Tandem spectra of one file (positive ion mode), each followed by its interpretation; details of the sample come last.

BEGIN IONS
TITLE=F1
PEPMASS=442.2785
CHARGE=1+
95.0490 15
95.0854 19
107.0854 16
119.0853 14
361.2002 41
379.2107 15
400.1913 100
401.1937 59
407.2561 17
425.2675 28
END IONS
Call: Best ion formula, uncertain: C23H40NO7+. (p = 0.58). Eluted at 4.7 min.
Peak formulas, by exact mass: 95.0490 = C6H7O+; 95.0854 = C7H11+; 107.0854 = C8H11+; 119.0853 = C9H11+; 361.2002 = C21H29O5+ loss of C2H11NO2; 379.2107 = C21H31O6+ loss of C2H9NO

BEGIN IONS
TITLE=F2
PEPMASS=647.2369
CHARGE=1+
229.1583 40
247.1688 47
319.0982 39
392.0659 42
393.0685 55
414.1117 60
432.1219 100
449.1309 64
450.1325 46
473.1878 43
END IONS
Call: Ranked ion formulas (unconfirmed): C30H39N4O10S+, score 0.20. Eluted at 4.8 min.

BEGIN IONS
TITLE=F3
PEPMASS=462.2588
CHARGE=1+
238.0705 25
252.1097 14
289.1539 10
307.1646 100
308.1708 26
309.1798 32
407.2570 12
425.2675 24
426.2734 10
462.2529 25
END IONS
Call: Ranked ion formulas (unconfirmed): C24H36N3O6+, score 0.12. Eluted at 4.5 min.

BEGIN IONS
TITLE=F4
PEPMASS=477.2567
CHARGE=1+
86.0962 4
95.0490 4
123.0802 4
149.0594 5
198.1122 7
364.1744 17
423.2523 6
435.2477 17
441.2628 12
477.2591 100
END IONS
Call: Precursor loses C2H2O to 435.2477. Fragments with one fitting formula: 123.0802 C8H11O+, 95.0490 C6H7O+, 86.0962 C5H12N+. Eluted at 4.6 min.

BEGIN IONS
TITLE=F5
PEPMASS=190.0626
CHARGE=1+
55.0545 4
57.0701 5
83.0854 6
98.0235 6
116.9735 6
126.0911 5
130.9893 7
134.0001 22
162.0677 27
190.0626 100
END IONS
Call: Likely formula C8H12ClNO2 ([M+H]+, ion C8H13ClNO2+). (p = 0.77). Eluted at 4.6 min.
Peak formulas, by exact mass: 55.0545 = C4H7+ loss of C4H6ClNO2; 57.0701 = C4H9+ loss of C4H4ClNO2; 83.0854 = C6H11+ loss of C2H2ClNO2; 98.0235 = C4H4NO2+ loss of C4H9Cl; 116.9735 = C4H2ClO2+ loss of C4H11N; 126.0911 = C7H12NO+ loss of CHClO; 130.9893 = C5H4ClO2+ loss of C3H9N; 134.0001 = C4H5ClNO2+ loss of C4H8; 162.0677 = C7H13ClNO+ loss of CO; 190.0626 = precursor

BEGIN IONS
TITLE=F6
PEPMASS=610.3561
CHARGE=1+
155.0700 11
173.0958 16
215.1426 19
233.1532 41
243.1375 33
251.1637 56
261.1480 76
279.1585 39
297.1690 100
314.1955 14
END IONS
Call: Ranked ion formulas (unconfirmed): C32H52NO10+, score 0.61. If right, neutral C32H48O10, [M+NH4]+. Under C32H52NO10+: fragments: 314.1955 C16H28NO5+, 297.1690 C16H25O5+, 279.1585 C16H23O4+, 261.1480 C16H21O3+, 251.1637 C15H23O3+, 243.1375 C16H19O2+, 233.1532 C15H21O2+, 215.1426 C15H19O+, 173.0958 C12H13O+, 155.0700 C8H11O3+. Eluted at 4.3 min.

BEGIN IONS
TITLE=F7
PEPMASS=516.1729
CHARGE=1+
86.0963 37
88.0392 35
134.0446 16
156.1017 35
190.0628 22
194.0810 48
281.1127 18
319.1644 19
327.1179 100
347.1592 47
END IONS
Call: Fragments with one fitting formula: 156.1017 C8H14NO2+, 88.0392 C3H6NO2+, 86.0963 C5H12N+. Ranked ion formulas (unconfirmed): C26H27N3NaO7+, score 0.19. Eluted at 4.5 min.

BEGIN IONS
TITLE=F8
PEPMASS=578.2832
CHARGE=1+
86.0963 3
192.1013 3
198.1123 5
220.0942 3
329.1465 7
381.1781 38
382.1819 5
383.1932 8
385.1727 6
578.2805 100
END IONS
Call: Best ion formula, uncertain: C30H41N3NaO7+. (p = 0.81). Eluted at 5.6 min.
Peak formulas, by exact mass: 86.0963 = C5H12N+; 192.1013 = C11H14NO2+; 198.1123 = C10H16NO3+; 220.0942 = C10H15NNaO3+; 329.1465 = C16H22N2NaO4+; 381.1781 = C20H26N2NaO4+ loss of C10H15NO3; 383.1932 = C20H28N2NaO4+ loss of C10H13NO3; 385.1727 = C19H26N2NaO5+ loss of C11H15NO2; 578.2805 = precursor

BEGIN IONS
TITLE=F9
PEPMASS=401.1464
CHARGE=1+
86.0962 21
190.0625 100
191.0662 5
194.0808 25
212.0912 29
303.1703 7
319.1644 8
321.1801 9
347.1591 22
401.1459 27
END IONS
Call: Fragments with one fitting formula: 86.0962 C5H12N+. Ranked ion formulas (unconfirmed): C18H26ClN2O6+, score 0.18. Eluted at 5.1 min.

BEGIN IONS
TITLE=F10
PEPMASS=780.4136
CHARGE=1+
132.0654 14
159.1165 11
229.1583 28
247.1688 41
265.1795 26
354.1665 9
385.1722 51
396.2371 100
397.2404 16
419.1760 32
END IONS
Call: Fragments with one fitting formula: 159.1165 C12H15+, 132.0654 C5H10NO3+. Eluted at 4.2 min.

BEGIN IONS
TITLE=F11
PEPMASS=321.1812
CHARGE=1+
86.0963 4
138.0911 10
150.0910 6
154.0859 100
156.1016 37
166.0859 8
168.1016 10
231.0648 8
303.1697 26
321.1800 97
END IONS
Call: Precursor loses H2O to 303.1697. Ranked ion formulas (unconfirmed): C17H25N2O4+, score 0.68. If right, neutral C17H24N2O4, [M+H]+. Under C17H25N2O4+: peaks explained: 303.1697 C17H23N2O3+, 168.1016 C9H14NO2+, 166.0859 C9H12NO2+, 156.1016 C8H14NO2+, 154.0859 C8H12NO2+, 150.0910 C9H12NO+, 138.0911 C8H12NO+, 86.0963 C5H12N+. Eluted at 5.0 min.

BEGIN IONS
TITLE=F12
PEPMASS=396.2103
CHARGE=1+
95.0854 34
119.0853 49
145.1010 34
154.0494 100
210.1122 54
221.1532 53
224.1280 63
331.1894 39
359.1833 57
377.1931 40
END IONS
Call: Fragments with one fitting formula: 154.0494 C7H8NO3+, 145.1010 C11H13+, 119.0853 C9H11+, 95.0854 C7H11+. Eluted at 4.7 min.

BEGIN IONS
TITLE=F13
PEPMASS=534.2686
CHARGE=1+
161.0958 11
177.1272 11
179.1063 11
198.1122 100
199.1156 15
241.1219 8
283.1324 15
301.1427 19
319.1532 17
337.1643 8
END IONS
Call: Best ion formula, uncertain: C28H40NO9+. (p = 0.79). Eluted at 4.2 min.
Peak formulas, by exact mass: 161.0958 = C11H13O+; 177.1272 = C12H17O+; 179.1063 = C11H15O2+; 198.1122 = C10H16NO3+; 241.1219 = C16H17O2+; 283.1324 = C18H19O3+; 301.1427 = C18H21O4+; 319.1532 = C18H23O5+; 337.1643 = C18H25O6+ loss of C10H15NO3

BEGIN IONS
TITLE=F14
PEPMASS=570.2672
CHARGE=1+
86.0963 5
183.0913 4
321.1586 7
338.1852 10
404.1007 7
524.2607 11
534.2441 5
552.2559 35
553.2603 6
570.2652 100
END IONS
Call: Precursor loses H2O to 552.2559, CH2O2 to 524.2607. Fragments with one fitting formula: 86.0963 C5H12N+. Eluted at 5.0 min.

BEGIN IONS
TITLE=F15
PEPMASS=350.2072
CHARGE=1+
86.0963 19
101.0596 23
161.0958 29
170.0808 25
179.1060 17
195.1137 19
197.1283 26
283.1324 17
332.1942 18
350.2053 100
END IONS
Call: Fragments with one fitting formula: 170.0808 C8H12NO3+, 101.0596 C5H9O2+, 86.0963 C5H12N+. Ranked ion formulas (unconfirmed): C18H28N3O4+, score 0.12. Eluted at 4.1 min.

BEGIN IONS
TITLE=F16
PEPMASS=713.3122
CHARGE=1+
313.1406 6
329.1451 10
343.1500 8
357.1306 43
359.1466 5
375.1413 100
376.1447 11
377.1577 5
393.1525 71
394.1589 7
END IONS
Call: Best ion formula, uncertain: C36H50NaO13+. (p = 0.58). Eluted at 3.9 min.
Peak formulas, by exact mass: 313.1406 = C17H22NaO4+; 343.1500 = C18H24NaO5+; 357.1306 = C18H22NaO6+; 359.1466 = C18H24NaO6+; 375.1413 = C18H24NaO7+

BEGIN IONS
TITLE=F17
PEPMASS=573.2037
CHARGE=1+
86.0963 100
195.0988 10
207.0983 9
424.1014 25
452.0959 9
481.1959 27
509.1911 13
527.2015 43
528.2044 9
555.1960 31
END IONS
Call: Fragments with one fitting formula: 86.0963 C5H12N+. Eluted at 4.4 min.

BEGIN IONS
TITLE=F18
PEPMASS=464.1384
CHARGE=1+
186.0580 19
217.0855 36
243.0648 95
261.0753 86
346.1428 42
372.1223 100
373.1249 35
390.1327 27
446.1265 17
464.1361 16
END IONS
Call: Unknown. Eluted at 3.9 min.

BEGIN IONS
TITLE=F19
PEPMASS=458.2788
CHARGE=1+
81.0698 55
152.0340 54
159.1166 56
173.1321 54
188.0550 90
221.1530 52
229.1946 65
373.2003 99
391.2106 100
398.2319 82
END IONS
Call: Fragments with one fitting formula: 173.1321 C13H17+, 159.1166 C12H15+, 81.0698 C6H9+. Eluted at 5.5 min.

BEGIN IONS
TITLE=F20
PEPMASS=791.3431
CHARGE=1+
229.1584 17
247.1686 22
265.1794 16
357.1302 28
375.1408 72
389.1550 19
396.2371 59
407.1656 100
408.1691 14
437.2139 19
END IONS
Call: Not annotated. Eluted at 4.2 min.

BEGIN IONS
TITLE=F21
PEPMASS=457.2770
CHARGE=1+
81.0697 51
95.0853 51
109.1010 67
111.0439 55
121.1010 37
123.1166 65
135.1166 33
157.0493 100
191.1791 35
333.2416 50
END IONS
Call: Fragments with one fitting formula: 157.0493 C7H9O4+, 135.1166 C10H15+, 123.1166 C9H15+, 111.0439 C6H7O2+, 109.1010 C8H13+, 95.0853 C7H11+, 81.0697 C6H9+. Eluted at 5.6 min.

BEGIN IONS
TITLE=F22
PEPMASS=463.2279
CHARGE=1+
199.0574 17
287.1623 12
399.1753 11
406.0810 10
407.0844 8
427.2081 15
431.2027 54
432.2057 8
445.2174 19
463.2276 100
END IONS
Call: Precursor loses H2O to 445.2174, CH4O to 431.2027, 2 H2O to 427.2081. Eluted at 5.6 min.

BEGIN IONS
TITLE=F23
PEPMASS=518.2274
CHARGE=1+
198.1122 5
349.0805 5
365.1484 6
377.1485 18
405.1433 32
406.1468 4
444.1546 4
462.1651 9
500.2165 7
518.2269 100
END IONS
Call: Precursor loses H2O to 500.2165, C4H8 to 462.1651. Ranked ion formulas (unconfirmed): C29H32N3O6+, score 0.79. If right, neutral C29H31N3O6, [M+H]+. Under C29H32N3O6+: main product ions: 500.2165 C29H30N3O5+, 462.1651 C25H24N3O6+, 444.1546 C25H22N3O5+, 405.1433 C23H21N2O5+, 377.1485 C22H21N2O4+, 365.1484 C21H21N2O4+, 349.0805 C19H13N2O5+, 198.1122 C10H16NO3+. Eluted at 3.7 min.

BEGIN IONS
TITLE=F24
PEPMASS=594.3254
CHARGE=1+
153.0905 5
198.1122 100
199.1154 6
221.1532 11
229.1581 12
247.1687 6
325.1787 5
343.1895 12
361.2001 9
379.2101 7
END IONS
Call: Ranked ion formulas (unconfirmed): C31H48NO10+, score 0.80. Under C31H48NO10+: peaks explained: 379.2101 C21H31O6+, 361.2001 C21H29O5+, 343.1895 C21H27O4+, 325.1787 C21H25O3+, 247.1687 C16H23O2+, 229.1581 C16H21O+, 221.1532 C14H21O2+, 198.1122 C10H16NO3+, 153.0905 C9H13O2+. Eluted at 4.9 min.

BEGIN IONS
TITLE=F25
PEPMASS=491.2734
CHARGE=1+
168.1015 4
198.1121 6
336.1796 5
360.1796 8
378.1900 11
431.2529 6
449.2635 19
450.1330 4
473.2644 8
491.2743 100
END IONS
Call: Best ion formula, uncertain: C26H39N2O7+. (p = 0.58). Eluted at 4.9 min.
Peak formulas, by exact mass: 168.1015 = C9H14NO2+; 198.1121 = C10H16NO3+; 336.1796 = C18H26NO5+ loss of C8H13NO2; 360.1796 = C20H26NO5+ loss of C6H13NO2; 378.1900 = C20H28NO6+ loss of C6H11NO; 431.2529 = C24H35N2O5+ loss of C2H4O2; 449.2635 = C24H37N2O6+ loss of C2H2O; 473.2644 = C26H37N2O6+ loss of H2O; 491.2743 = precursor

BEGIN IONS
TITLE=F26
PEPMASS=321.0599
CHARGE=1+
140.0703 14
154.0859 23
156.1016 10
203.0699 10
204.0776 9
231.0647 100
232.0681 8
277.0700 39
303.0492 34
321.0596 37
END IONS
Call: [M+H]+ of C15H12O8; a weak lead is alternarian acid, COc1cc(O)c(C(=O)O)c(-c2c(C)cc(C(=O)O)oc2=O)c1 or something close to it. (p = 0.54). Eluted at 3.7 min.
Peak formulas, by exact mass: 203.0699 = C12H11O3+ loss of C3H2O5; 231.0647 = C13H11O4+ loss of C2H2O4; 277.0700 = C14H13O6+ loss of CO2; 303.0492 = C15H11O7+ loss of H2O; 321.0596 = precursor
Candidates for C15H12O8 [M+H]+, with the chance of each: 10% alternarian acid, COc1cc(O)c(C(=O)O)c(-c2c(C)cc(C(=O)O)oc2=O)c1; 5% Alternatain B, COc1cc(O)c(C(=O)O)c(-c2cc(=O)oc(C(=O)O)c2C)c1; 85% none of these

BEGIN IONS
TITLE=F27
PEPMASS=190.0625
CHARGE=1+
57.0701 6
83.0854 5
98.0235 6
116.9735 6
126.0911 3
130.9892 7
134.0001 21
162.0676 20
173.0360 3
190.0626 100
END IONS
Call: Likely formula C8H12ClNO2 ([M+H]+, ion C8H13ClNO2+). (p = 0.77). Eluted at 5.5 min.
Peak formulas, by exact mass: 57.0701 = C4H9+ loss of C4H4ClNO2; 83.0854 = C6H11+ loss of C2H2ClNO2; 98.0235 = C4H4NO2+ loss of C4H9Cl; 116.9735 = C4H2ClO2+ loss of C4H11N; 126.0911 = C7H12NO+ loss of CHClO; 130.9892 = C5H4ClO2+ loss of C3H9N; 134.0001 = C4H5ClNO2+ loss of C4H8; 162.0676 = C7H13ClNO+ loss of CO; 173.0360 = C8H10ClO2+ loss of NH3; 190.0626 = precursor

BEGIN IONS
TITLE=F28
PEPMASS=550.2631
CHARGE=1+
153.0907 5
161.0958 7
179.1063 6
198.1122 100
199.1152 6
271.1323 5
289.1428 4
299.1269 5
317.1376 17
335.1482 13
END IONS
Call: Best ion formula, uncertain: C28H40NO10+. (p = 0.83). Eluted at 4.2 min.
Peak formulas, by exact mass: 153.0907 = C9H13O2+; 161.0958 = C11H13O+; 179.1063 = C11H15O2+; 198.1122 = C10H16NO3+; 271.1323 = C17H19O3+; 299.1269 = C18H19O4+; 317.1376 = C18H21O5+; 335.1482 = C18H23O6+

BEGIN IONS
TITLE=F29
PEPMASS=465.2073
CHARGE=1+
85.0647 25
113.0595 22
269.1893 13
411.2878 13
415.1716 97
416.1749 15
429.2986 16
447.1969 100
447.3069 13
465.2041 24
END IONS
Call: Precursor loses H2O to 447.1969. Ranked ion formulas (unconfirmed): C22H34NaO9+, score 0.68. If right, neutral C22H34O9, [M+Na]+. Under C22H34NaO9+: fragments: 447.1969 C22H32NaO8+, 269.1893 C19H25O+, 113.0595 C6H9O2+, 85.0647 C5H9O+. Eluted at 5.0 min.

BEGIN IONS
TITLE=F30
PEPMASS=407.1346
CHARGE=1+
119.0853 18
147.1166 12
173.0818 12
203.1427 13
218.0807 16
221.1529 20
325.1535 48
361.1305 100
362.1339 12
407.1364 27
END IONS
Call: Precursor loses CH2O2 to 361.1305. Fragments with one fitting formula: 173.0818 C9H9N4+, 147.1166 C11H15+, 119.0853 C9H11+. Ranked ion formulas (unconfirmed): C20H24ClN2O5+, score 0.15. Eluted at 4.7 min.

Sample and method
Source: Alternaria
Acquired on: Q Exactive
Time: 3 weeks
Method: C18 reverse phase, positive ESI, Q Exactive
Extract: ethyl acetate
Material: fungal culture extract
Dataset: Chemical and Genetic Fungal Diversity
Keywords: LCMS, ALTERNARIA
